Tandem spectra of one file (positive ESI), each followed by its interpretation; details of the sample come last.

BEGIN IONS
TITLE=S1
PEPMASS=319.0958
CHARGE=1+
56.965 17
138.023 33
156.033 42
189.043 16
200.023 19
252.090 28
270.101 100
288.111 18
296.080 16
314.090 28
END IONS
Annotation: Reads as calcium adduct ion (CaC14H19N2O4+). (p = 0.65). RT 256 s.

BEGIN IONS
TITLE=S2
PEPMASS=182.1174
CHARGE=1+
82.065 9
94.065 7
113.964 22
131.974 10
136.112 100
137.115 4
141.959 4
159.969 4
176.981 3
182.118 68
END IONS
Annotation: Tentative composition C10H16NO2+. (p = 0.67). RT 261 s.
Assigned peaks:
m/z 182.118 C10H16NO2+ (precursor)
m/z 136.112 C9H14N+ loss of CH2O2
m/z 94.065 C6H8N+ loss of C4H8O2
m/z 82.065 C5H8N+ loss of C5H8O2

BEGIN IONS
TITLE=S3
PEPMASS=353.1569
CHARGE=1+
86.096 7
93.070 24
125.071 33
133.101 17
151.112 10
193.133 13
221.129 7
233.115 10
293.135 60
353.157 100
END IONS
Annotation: Candidate ion formulas, none certain: C14H21N6O5+ 0.22. Losses from the precursor: C2H4O2 to 293.135. Fragments with one fitting formula: 151.112 C10H15O+, 125.071 C6H9N2O+, 93.070 C7H9+, 86.096 C5H12N+. RT 248 s.

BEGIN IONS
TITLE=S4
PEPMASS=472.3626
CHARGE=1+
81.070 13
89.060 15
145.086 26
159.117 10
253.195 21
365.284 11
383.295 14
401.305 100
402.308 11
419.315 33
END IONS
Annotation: Likely formula C26H46O6 ([M+NH4]+, ion C26H50NO6+). Class: Steroids and steroid derivatives. (p = 0.88). RT 264 s.
Candidates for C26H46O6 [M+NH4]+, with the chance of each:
27-Norcholestanehexol, CC(CCC(O)C(O)CO)C1CCC2C3C(O)CC4CC(O)CCC4(C)C3CC(O)C12C 44%
none of these 56%
Assigned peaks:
m/z 419.315 C26H43O4+ loss of 2 H2O + NH3
m/z 401.305 C26H41O3+ loss of H9NO3
m/z 383.295 C26H39O2+ loss of H11NO4
m/z 253.195 C19H25+
m/z 159.117 C12H15+
m/z 145.086 C7H13O3+
m/z 81.070 C6H9+

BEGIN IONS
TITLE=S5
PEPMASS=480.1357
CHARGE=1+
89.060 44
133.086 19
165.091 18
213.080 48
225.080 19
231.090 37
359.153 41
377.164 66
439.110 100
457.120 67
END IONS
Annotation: Fragments with one fitting formula: 89.060 C4H9O2+. Possible markers: 89.060 (polyethylene glycol unit). RT 257 s.

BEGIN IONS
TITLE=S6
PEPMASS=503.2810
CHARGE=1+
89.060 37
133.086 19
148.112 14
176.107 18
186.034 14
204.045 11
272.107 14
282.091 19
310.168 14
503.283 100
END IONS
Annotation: Tentative composition C23H44NaO10+. Another ion of the same compound would help confirm this. RT 254 s.

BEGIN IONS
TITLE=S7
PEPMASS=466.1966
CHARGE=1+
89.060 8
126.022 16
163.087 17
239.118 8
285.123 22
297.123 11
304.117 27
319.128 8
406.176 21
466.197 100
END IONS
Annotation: Tentative composition C25H28N3O6+. (p = 0.81). RT 263 s.
Candidates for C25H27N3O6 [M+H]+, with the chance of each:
Uroerythrin, C=CC1=C(C)C(=O)N=C1C=c1[nH]c(=Cc2[nH]c(O)c(C)c2CCC(=O)O)c(CCC(=O)O)c1C 19%
C=CC1=C(C)C(=O)NC1=Cc1[nH]c(C=C2NC(=O)C(C)=C2CCC(=O)O)c(CCC(=O)O)c1C 6%
C=CC1=C(C)C(=Cc2[nH]c(C=C3NC(=O)C(C)=C3CCC(=O)O)c(CCC(=O)O)c2C)NC1=O 4%
C=CC1=C(C)C(C=c2[nH]c(=Cc3[nH]c(O)c(C)c3CCC(=O)O)c(CCC(=O)O)c2C)=NC1=O 4%
none of these 67%
Assigned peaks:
m/z 466.197 C25H28N3O6+ (precursor)
m/z 406.176 C23H24N3O4+ loss of C2H4O2
m/z 319.128 C16H19N2O5+ loss of C9H9NO
m/z 304.117 C16H18NO5+ loss of C9H10N2O
m/z 297.123 C17H17N2O3+ loss of C8H11NO3
m/z 285.123 C16H17N2O3+ loss of C9H11NO3
m/z 239.118 C15H15N2O+
m/z 163.087 C9H11N2O+

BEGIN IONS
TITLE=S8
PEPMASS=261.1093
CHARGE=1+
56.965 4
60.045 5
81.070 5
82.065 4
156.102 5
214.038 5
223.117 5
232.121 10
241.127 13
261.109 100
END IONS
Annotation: Fragments with one fitting formula: 156.102 C8H14NO2+, 82.065 C5H8N+, 81.070 C6H9+, 60.045 C2H6NO+. RT 251 s.

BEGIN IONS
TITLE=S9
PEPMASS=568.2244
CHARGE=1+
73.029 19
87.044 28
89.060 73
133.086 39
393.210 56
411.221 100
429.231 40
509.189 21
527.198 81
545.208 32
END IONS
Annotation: Fragments with one fitting formula: 89.060 C4H9O2+, 87.044 C4H7O2+, 73.029 C3H5O2+. Possible markers: 89.060 (polyethylene glycol unit). RT 255 s.

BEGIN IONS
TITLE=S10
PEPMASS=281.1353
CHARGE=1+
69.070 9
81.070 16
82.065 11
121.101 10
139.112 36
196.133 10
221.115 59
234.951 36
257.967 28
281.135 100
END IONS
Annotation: Reads as metal adduct ion. (p = 0.56). RT 249 s.

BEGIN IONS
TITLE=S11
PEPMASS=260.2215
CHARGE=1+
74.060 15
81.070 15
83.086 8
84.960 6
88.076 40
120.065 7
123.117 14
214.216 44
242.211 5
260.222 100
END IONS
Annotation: Likely formula C14H29NO3 ([M+H]+, ion C14H30NO3+). Class: Carboxylic acids and derivatives. (p = 0.97). RT 259 s.
Candidates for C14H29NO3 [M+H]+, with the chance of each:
CCCCCCCCCCN(CCO)CC(=O)O (in silico) 7%
CCCCCCCCCCNC(C(=O)O)C(C)O 4%
none of these 89%
Assigned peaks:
m/z 260.222 C14H30NO3+ (precursor)
m/z 242.211 C14H28NO2+ loss of H2O
m/z 214.216 C13H28NO+ loss of CH2O2
m/z 123.117 C9H15+ loss of C5H15NO3
m/z 120.065 C4H10NO3+ loss of C10H20
m/z 88.076 C4H10NO+ loss of C10H20O2
m/z 83.086 C6H11+ loss of C8H19NO3
m/z 81.070 C6H9+ loss of C8H21NO3
m/z 74.060 C3H8NO+ loss of C11H22O2

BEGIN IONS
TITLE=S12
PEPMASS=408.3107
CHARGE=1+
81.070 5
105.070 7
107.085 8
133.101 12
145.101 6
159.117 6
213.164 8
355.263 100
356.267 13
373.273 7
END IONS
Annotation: [M+NH4]+ of C24H38O4; a weak lead is 7alpha-hydroxy-3-oxo-5beta-cholan-24-oate, CC(CCC(=O)O)C1CCC2C3C(O)CC4CC(=O)CCC4(C)C3CCC12C or something close to it. Class: Steroids and steroid derivatives. (p = 0.68). RT 256 s.
Candidates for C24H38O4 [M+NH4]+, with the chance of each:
Apocholic acid, CC(CCC(=O)O)C1CCC2=C3CCC4CC(O)CCC4(C)C3CC(O)C21C 30%
7alpha-hydroxy-3-oxo-5beta-cholan-24-oate, CC(CCC(=O)O)C1CCC2C3C(O)CC4CC(=O)CCC4(C)C3CCC12C 12%
none of these 58%
Assigned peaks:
m/z 373.273 C24H37O3+ loss of H2O + NH3
m/z 355.263 C24H35O2+ loss of 2 H2O + NH3
m/z 213.164 C16H21+ loss of C8H21NO4
m/z 159.117 C12H15+
m/z 145.101 C11H13+
m/z 107.085 C8H11+
m/z 105.070 C8H9+
m/z 81.070 C6H9+

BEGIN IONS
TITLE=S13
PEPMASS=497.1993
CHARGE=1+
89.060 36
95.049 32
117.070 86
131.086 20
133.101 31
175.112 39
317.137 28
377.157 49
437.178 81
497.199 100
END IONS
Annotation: Likely formula C22H34O11 ([M+Na]+, ion C22H34NaO11+). (p = 0.80). RT 266 s.
Assigned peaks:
m/z 497.199 C22H34NaO11+ (precursor)
m/z 437.178 C20H30NaO9+ loss of C2H4O2
m/z 377.157 C18H26NaO7+ loss of C4H8O4
m/z 317.137 C16H22NaO5+ loss of C6H12O6
m/z 175.112 C12H15O+
m/z 131.086 C10H11+
m/z 117.070 C9H9+
m/z 95.049 C6H7O+
m/z 89.060 C4H9O2+

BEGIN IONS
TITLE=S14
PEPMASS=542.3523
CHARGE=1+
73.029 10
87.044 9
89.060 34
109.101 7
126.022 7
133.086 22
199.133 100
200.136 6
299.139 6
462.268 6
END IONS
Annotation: Likely formula C25H48O11 ([M+NH4]+, ion C25H52NO11+). (p = 0.71). RT 259 s.
Assigned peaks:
m/z 462.268 C22H40NO9+ loss of C3H12O2
m/z 199.133 C11H19O3+
m/z 109.101 C8H13+
m/z 89.060 C4H9O2+
m/z 87.044 C4H7O2+
m/z 73.029 C3H5O2+

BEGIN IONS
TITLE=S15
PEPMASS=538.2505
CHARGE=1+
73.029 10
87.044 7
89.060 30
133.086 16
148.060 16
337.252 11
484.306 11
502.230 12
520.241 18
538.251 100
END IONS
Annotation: Losses from the precursor: H2O to 520.241, 2 H2O to 502.230. Fragments with one fitting formula: 89.060 C4H9O2+, 87.044 C4H7O2+, 73.029 C3H5O2+. Possible markers: 89.060 (polyethylene glycol unit). RT 265 s.

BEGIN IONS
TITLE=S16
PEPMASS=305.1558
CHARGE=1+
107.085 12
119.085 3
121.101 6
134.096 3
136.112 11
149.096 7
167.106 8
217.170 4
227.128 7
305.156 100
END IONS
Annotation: Fragments with one fitting formula: 149.096 C10H13O+, 121.101 C9H13+, 119.085 C9H11+, 107.085 C8H11+. RT 245 s.

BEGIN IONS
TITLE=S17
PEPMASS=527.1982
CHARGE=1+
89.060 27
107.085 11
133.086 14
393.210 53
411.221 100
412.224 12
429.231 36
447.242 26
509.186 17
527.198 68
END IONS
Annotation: Losses from the precursor: SO3 to 447.242. Fragments with one fitting formula: 107.085 C8H11+, 89.060 C4H9O2+. Possible markers: 89.060 (polyethylene glycol unit). RT 257 s.

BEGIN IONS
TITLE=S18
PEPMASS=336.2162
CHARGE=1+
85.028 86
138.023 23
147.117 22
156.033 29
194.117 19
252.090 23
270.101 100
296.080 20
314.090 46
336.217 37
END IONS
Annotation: Tentative composition C19H30NO4+. Much of the strong signal is not assigned to this ion. RT 253 s.

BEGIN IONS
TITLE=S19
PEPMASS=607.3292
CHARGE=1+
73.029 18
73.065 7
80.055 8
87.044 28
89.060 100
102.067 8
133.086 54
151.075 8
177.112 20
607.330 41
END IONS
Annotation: Tentative composition C29H51O13+. This scan alone may not settle the call. (p = 0.82). RT 245 s.
Candidates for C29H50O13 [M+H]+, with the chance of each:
O=Cc1ccc(OCCOCCOCCOCCOCCOCCOCCOCCOCCOCCOCCO)cc1 15%
none of these 85%
Assigned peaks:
m/z 607.330 C29H51O13+ (precursor)
m/z 177.112 C8H17O4+
m/z 151.075 C9H11O2+
m/z 89.060 C4H9O2+
m/z 87.044 C4H7O2+
m/z 73.065 C4H9O+
m/z 73.029 C3H5O2+

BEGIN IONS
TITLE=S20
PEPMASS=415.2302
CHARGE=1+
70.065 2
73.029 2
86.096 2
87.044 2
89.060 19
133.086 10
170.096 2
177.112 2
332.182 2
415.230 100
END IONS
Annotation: Fragments with one fitting formula: 170.096 C12H12N+, 89.060 C4H9O2+, 87.044 C4H7O2+, 86.096 C5H12N+, 73.029 C3H5O2+, 70.065 C4H8N+. Possible markers: 89.060 (polyethylene glycol unit). RT 244 s.

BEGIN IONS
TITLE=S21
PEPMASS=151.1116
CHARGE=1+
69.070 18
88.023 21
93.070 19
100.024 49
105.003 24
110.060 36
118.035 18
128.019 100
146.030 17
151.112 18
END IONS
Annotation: Composition C10H15O+; not identified further. This scan alone may not settle the call. Much of the strong signal is not assigned to this ion. RT 263 s.

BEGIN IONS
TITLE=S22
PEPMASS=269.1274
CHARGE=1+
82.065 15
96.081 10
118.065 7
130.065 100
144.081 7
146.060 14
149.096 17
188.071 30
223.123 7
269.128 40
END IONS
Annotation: Candidate ion formulas, none certain: C16H17N2O2+ 0.80. The first would be C16H16N2O2 as [M+H]+. Under C16H17N2O2+: fragments: 223.123 C15H15N2+, 188.071 C11H10NO2+, 149.096 C10H13O+, 146.060 C9H8NO+, 144.081 C10H10N+, 130.065 C9H8N+, 118.065 C8H8N+, 96.081 C6H10N+, 82.065 C5H8N+. RT 247 s.

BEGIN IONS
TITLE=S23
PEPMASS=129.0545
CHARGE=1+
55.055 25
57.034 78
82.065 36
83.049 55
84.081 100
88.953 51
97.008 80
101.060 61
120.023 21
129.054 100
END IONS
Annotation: Losses from the precursor: CO to 101.060, CH2O2 to 83.049, C2H2O3 to 55.055. Fragments with one fitting formula: 101.060 C5H9O2+, 83.049 C5H7O+, 57.034 C3H5O+, 55.055 C4H7+. RT 263 s.

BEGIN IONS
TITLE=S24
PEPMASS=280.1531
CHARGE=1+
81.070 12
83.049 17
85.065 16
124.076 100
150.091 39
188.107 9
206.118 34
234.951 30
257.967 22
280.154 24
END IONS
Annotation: Tentative composition C15H22NO4+. (p = 0.81). RT 258 s.
Assigned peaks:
m/z 280.154 C15H22NO4+ (precursor)
m/z 206.118 C12H16NO2+ loss of C3H6O2
m/z 188.107 C12H14NO+ loss of C3H8O3
m/z 150.091 C9H12NO+ loss of C6H10O3
m/z 124.076 C7H10NO+ loss of C8H12O3
m/z 85.065 C5H9O+ loss of C10H13NO3
m/z 83.049 C5H7O+ loss of C10H15NO3
m/z 81.070 C6H9+ loss of C9H13NO4

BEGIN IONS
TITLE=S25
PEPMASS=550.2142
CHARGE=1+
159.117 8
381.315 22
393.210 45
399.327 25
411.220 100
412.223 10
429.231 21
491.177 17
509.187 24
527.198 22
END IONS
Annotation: Fragments with one fitting formula: 159.117 C12H15+. RT 262 s.

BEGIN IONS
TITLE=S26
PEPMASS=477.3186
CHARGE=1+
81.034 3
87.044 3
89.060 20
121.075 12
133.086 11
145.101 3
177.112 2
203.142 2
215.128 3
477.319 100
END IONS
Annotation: Fragments with one fitting formula: 145.101 C11H13+, 121.075 C7H9N2+, 89.060 C4H9O2+, 87.044 C4H7O2+, 81.034 C5H5O+. Possible markers: 89.060 (polyethylene glycol unit). RT 264 s.

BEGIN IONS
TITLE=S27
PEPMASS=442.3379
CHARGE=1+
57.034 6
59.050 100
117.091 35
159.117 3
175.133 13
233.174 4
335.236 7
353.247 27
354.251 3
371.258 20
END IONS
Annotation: Tentatively PPG (7), CC(O)COC(C)COC(C)COC(C)COC(C)COC(C)COC(C)CO (C21H44O8, [M+NH4]+). Another ion of the same compound would help confirm this. (p = 0.51). RT 250 s.
Assigned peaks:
m/z 175.133 C9H19O3+
m/z 117.091 C6H13O2+
m/z 59.050 C3H7O+
m/z 57.034 C3H5O+

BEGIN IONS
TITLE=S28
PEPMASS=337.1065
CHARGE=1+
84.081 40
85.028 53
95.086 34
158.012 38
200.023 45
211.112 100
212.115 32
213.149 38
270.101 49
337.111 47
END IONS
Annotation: Fragments with one fitting formula: 95.086 C7H11+, 85.028 C4H5O2+, 84.081 C5H10N+. Possible markers: 84.081 (lysine or pipecolate immonium). RT 257 s.

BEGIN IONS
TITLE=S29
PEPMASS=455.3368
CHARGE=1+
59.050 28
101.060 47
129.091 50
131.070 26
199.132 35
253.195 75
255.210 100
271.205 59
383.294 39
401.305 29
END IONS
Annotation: Candidate ion formulas, none certain: C27H43N4O2+ 0.23. Losses from the precursor: 3 H2O to 401.305. Fragments with one fitting formula: 131.070 C6H11O3+, 129.091 C7H13O2+, 101.060 C5H9O2+, 59.050 C3H7O+. RT 252 s.

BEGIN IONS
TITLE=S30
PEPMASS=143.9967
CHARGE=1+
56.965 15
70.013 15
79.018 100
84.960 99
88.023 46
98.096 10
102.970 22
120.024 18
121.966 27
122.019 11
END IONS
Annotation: Reads as inorganic or metal-containing ion. This scan alone may not settle the call. (p = 0.78). RT 267 s.

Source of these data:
Sample origin: Homo sapiens
Mass spectrometer: Q Exactive
Study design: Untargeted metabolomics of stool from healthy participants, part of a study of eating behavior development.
Material: stool
Clinical group: healthy
Extract: ethanol-water (9:1)
Method: C18 RP-UHPLC, Q Exactive, positive mode
Project: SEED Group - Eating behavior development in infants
